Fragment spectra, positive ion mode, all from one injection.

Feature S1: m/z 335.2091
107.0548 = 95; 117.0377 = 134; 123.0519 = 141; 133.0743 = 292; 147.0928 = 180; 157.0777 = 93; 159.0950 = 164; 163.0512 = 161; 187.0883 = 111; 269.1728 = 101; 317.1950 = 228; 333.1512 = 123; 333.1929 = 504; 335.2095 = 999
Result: Neutral losses: H2O to 317.1950. Tentative formulas, best first: C17H27N4O3+ (score 0.72, explains 77%). The first would be C17H26N4O3 as [M+H]+. If C17H27N4O3+: fragment formulas: 317.1950 C17H25N4O2+, 187.0883 C11H11N2O+, 163.0512 C8H7N2O2+, 157.0777 C10H9N2+, 147.0928 C9H11N2+, 133.0743 C8H9N2+. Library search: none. Retention time: 248 s.

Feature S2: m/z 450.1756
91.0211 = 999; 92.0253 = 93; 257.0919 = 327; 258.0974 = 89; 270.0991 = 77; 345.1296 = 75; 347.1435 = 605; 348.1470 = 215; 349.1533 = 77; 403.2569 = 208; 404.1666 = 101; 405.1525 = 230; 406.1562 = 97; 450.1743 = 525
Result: Neutral losses: CH3NO to 405.1525, CH2O2 to 404.1666. No confident formula. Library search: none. Retention time: 253 s.

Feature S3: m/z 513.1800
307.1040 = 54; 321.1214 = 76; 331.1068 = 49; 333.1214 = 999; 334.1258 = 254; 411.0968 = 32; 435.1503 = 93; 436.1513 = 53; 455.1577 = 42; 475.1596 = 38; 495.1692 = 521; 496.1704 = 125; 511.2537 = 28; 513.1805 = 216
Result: Neutral losses: H2O to 495.1692. Tentative formulas, best first: C28H25N4O6+ (score 0.14, explains 94%). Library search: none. Retention time: 246 s.

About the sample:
Organism: Cyanobacteria
Instrument: maXis
Preparation in this study: Extracts and SPE fractions; UltiMate 3000 UPLC, Kinetex 1.7 um C18 column (50x2.1 mm), maXis Impact HD Q-TOF with ESI, Bruker.
This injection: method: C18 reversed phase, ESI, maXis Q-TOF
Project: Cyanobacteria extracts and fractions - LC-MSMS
